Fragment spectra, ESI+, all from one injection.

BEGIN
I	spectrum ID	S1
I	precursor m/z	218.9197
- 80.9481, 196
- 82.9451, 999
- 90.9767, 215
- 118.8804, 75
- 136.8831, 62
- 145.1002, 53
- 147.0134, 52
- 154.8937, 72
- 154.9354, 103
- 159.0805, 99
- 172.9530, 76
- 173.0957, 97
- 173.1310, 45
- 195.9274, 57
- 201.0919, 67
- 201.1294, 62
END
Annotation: Reads as inorganic or metal-containing ion. A better scan would help confirm this. Eluted at 0.6 min.

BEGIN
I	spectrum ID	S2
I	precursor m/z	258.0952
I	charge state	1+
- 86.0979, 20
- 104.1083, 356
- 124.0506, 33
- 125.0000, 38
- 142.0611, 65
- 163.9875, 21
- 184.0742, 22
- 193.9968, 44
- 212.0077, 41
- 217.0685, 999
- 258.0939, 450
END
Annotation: Likely Methyl 2-acetamido-2-deoxy-glucopyranoside, COC1OC(CO)C(O)C(O)C1NC(C)=O or a close isomer (C9H17NO6, [M+Na]+). Likely class: Organooxygen compounds. This ion alone may not settle the call. Eluted at 0.7 min.

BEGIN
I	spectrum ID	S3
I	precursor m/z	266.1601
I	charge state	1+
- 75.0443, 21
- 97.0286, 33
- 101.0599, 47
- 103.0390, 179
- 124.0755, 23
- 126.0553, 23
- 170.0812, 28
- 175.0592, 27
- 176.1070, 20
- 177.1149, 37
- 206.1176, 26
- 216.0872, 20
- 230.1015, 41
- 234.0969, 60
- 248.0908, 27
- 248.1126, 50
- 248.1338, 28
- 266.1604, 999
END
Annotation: Tentative composition C11H24NO6+. This spectrum alone may not be enough to confirm it. Eluted at 0.7 min.

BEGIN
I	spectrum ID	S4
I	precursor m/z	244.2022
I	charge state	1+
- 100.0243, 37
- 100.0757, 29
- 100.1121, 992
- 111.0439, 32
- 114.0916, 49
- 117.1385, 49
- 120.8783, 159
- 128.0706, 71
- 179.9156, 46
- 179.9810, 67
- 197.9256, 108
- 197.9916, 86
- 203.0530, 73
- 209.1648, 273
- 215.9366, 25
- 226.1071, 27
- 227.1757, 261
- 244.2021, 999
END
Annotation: Losses from the precursor: NH3 to 227.1757, H2O + NH3 to 209.1648. Likely formula C12H25N3O2 ([M+H]+, ion C12H26N3O2+). Eluted at 0.7 min.
Candidates for C12H25N3O2 [M+H]+, with the chance of each: N'-(6-aminohexyl)hexanediamide, NCCCCCCNC(=O)CCCCC(N)=O 27%; none of these 73%

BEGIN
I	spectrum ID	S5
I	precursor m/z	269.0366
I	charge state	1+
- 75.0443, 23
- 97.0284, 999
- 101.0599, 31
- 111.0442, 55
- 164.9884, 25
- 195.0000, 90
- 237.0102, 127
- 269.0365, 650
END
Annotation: Losses from the precursor: CH4O to 237.0102. Formula candidates: C16H10ClO2+ (74% of fragment height); C15H10O3P+ (75% of fragment height). Eluted at 0.9 min.

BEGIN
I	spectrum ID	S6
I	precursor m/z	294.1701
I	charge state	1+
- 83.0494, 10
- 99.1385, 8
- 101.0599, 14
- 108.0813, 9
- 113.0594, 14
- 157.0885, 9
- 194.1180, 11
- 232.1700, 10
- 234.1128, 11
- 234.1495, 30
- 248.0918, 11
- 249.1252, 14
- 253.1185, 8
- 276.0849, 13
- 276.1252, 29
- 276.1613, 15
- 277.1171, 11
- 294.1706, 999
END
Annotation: Losses from the precursor: C2H4O2 to 234.1495. Main product ions: 234.1495 C14H20NO2+, 113.0594 C6H9O2+, 101.0599 C5H9O2+. Tentative composition C16H24NO4+. Eluted at 2.0 min.

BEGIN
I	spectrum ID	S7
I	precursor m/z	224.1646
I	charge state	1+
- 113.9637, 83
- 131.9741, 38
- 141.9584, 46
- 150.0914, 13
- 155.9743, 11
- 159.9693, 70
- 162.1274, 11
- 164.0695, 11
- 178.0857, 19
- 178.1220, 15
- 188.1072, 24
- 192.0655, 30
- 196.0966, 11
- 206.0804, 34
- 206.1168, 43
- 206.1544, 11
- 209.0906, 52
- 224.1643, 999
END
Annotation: Losses from the precursor: H2O to 206.1544, C2H6O to 178.1220. Tentative composition C13H22NO2+. A better scan would help confirm this. Eluted at 2.2 min.

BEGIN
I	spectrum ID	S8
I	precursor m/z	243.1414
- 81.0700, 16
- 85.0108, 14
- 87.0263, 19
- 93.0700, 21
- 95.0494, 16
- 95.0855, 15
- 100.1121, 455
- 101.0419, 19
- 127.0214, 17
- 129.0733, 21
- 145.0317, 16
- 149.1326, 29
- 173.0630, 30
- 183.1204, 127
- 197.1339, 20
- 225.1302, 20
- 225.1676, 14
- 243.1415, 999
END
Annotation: Losses from the precursor: C2H4O2 to 183.1204. Tentative composition C13H23O2S+. Eluted at 2.2 min.

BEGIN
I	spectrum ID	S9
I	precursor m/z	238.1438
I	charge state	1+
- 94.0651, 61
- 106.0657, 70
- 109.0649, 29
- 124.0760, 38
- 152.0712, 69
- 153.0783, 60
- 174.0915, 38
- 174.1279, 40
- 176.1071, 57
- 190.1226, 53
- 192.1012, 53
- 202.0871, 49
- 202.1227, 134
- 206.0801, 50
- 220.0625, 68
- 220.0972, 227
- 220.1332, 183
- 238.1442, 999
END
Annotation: Losses from the precursor: H2O to 220.1332, 2 H2O to 202.1227, C2H6O to 192.1012, CH2O2 + H2O to 174.1279. Peaks explained: 220.1332 C13H18NO2+, 202.1227 C13H16NO+. Composition C13H20NO3+; not identified further. Eluted at 2.2 min.

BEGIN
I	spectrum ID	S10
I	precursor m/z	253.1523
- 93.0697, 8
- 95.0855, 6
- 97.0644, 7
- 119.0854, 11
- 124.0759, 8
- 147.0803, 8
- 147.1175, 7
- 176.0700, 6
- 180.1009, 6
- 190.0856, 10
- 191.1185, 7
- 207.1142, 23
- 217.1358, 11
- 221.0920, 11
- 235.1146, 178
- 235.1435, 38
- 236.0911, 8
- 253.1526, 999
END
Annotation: Composition C11H22N2NaO3+; not identified further. This ion alone may not settle the call. Eluted at 2.3 min.

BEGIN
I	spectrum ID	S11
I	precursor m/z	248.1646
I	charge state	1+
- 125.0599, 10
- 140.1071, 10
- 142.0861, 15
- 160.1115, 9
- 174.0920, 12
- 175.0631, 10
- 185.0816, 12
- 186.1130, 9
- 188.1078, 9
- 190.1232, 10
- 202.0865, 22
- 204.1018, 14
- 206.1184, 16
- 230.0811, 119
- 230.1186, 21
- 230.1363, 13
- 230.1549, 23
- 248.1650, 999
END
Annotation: Losses from the precursor: H2O to 230.1549, C3H6 to 206.1184. Composition C15H22NO2+; not identified further. Eluted at 2.6 min.

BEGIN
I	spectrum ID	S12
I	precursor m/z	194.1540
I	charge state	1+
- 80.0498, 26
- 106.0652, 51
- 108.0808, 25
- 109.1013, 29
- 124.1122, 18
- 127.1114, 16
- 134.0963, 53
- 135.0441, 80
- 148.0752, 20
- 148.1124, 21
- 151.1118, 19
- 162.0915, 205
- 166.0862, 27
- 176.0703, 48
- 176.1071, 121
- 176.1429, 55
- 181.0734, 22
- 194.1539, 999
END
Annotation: Losses from the precursor: H2O to 176.1429, C2H6O to 148.1124. Likely formula C12H19NO ([M+H]+, ion C12H20NO+). Eluted at 2.6 min.

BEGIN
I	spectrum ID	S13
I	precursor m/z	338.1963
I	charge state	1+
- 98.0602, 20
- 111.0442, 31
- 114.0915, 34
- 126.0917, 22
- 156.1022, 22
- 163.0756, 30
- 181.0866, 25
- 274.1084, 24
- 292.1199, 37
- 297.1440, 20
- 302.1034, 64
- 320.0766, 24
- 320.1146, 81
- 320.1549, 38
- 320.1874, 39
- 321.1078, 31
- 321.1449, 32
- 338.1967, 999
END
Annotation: Tentative composition C18H28NO5+. This ion alone may not settle the call. Eluted at 2.6 min.

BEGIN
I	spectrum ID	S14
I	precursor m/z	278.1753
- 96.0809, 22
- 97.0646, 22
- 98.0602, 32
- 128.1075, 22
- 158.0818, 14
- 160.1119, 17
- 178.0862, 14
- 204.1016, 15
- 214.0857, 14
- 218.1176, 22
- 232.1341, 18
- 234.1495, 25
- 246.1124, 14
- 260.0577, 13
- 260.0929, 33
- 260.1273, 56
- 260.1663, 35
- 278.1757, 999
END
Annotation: Losses from the precursor: C2H6O to 232.1341. Tentative composition C16H24NO3+. Eluted at 2.6 min.

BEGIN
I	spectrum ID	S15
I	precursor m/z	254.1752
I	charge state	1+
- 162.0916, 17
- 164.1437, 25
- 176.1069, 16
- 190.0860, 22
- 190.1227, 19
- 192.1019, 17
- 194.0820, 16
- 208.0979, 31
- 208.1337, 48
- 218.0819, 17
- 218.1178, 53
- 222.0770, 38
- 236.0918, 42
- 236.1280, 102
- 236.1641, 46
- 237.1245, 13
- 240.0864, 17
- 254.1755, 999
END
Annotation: Losses from the precursor: H2O to 236.1641, C2H6O to 208.1337. Tentative composition C14H24NO3+. A better scan would help confirm this. Eluted at 2.7 min.

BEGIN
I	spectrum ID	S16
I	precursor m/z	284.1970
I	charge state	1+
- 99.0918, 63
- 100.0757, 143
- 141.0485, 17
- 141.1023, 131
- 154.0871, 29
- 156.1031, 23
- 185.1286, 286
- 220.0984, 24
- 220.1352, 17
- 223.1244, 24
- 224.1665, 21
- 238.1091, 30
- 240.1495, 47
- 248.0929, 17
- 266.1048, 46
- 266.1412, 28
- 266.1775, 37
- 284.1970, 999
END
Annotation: Assigned ions: 185.1286 C9H17N2O2+, 100.0757 C5H10NO+. Likely formula C14H25N3O3 ([M+H]+, ion C14H26N3O3+). Eluted at 2.7 min.

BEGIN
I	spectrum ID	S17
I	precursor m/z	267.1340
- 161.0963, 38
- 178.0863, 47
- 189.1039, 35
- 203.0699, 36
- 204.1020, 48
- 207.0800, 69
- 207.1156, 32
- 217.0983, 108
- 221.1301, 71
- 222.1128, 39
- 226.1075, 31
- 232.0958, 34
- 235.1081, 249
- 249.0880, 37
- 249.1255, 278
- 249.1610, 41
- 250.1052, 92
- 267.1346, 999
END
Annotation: Losses from the precursor: CH4O to 235.1081, H2O + NH3 to 232.0958, CH3NO to 222.1128. Composition C13H19N2O4+; not identified further. Eluted at 2.7 min.

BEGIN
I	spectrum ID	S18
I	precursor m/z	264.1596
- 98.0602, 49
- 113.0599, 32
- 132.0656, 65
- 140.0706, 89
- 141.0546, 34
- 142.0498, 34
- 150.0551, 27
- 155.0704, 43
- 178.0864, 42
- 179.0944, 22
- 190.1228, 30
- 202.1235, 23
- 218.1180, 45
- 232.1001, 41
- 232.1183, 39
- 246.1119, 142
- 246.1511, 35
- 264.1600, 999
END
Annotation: Losses from the precursor: C2H6O to 218.1180. Tentative composition C15H22NO3+. Eluted at 2.8 min.

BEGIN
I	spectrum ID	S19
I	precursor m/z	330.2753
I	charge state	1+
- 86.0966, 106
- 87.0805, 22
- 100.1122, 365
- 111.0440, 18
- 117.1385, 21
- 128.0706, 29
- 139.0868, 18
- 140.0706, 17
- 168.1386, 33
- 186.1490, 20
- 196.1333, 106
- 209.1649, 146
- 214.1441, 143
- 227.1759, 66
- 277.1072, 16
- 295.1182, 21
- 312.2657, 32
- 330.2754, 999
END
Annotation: Fragments: 227.1759 C12H23N2O2+, 214.1441 C11H20NO3+, 100.1122 C6H14N+, 86.0966 C5H12N+. Likely formula C17H35N3O3 ([M+H]+, ion C17H36N3O3+). Eluted at 2.8 min.

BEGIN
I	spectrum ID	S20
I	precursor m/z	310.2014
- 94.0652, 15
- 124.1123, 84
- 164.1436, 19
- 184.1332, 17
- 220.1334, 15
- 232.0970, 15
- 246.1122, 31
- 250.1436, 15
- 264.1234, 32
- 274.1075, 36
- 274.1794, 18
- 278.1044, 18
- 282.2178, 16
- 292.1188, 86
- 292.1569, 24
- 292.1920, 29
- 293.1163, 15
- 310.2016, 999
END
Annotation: Losses from the precursor: H2O to 292.1920, 2 H2O to 274.1794, C6H10O4 to 164.1436. Tentative composition C17H28NO4+. A better scan would help confirm this. Eluted at 3.0 min.

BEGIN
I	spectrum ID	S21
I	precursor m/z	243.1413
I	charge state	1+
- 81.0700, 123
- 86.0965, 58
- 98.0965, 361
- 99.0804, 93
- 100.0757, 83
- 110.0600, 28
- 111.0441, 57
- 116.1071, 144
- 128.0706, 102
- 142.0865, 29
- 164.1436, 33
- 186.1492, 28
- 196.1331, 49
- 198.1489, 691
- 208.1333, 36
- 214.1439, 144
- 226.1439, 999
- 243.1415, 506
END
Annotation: Fragments with one fitting formula: 116.1071 C6H14NO+, 111.0441 C6H7O2+, 100.0757 C5H10NO+, 99.0804 C6H11O+, 86.0965 C5H12N+, 81.0700 C6H9+. Eluted at 3.0 min.

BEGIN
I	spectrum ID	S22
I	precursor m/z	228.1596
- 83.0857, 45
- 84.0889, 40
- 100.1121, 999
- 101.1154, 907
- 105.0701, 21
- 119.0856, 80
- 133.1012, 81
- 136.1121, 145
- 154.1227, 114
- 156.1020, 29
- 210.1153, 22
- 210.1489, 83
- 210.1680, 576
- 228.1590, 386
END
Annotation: Composition C12H22NO3+; not identified further. A better scan would help confirm this. Eluted at 3.0 min.

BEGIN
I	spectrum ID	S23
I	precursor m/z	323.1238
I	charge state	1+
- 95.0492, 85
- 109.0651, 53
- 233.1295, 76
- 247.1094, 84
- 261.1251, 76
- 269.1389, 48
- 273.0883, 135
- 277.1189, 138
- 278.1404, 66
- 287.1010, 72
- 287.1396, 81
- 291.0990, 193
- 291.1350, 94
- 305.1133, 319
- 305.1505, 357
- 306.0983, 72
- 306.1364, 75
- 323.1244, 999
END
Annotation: Losses from the precursor: NH3 to 306.0983, H2O to 305.1133, CH2O2 to 277.1189. Assigned ions: 306.0983 C15H16NO6+, 305.1133 C15H17N2O5+, 277.1189 C14H17N2O4+, 233.1295 C13H17N2O2+, 109.0651 C7H9O+, 95.0492 C6H7O+. Composition C15H19N2O6+; not identified further. Eluted at 3.1 min.

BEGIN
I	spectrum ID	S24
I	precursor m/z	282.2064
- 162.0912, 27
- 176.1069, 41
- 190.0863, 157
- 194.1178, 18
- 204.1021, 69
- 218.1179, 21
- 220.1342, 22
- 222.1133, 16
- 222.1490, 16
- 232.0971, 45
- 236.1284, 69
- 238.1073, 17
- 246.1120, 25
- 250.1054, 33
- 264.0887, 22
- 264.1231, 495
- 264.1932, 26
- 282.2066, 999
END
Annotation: Tentative composition C16H28NO3+. This spectrum alone may not be enough to confirm it. Eluted at 3.3 min.

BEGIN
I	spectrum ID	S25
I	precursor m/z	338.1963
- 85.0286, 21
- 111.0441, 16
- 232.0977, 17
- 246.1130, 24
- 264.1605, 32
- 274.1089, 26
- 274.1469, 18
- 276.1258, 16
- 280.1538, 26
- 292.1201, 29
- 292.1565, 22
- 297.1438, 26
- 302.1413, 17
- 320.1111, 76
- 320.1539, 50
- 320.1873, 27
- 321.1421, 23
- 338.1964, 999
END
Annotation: Tentative composition C18H28NO5+. This ion alone may not settle the call. Eluted at 3.3 min.

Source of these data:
Source given for the study: environmental samples
Mass spectrometer: Q Exactive
Preparation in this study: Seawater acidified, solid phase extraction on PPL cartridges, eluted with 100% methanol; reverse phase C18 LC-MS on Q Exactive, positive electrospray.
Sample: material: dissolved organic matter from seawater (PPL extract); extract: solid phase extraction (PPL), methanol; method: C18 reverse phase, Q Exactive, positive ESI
Project: Lab ETNP 2017 and 2018
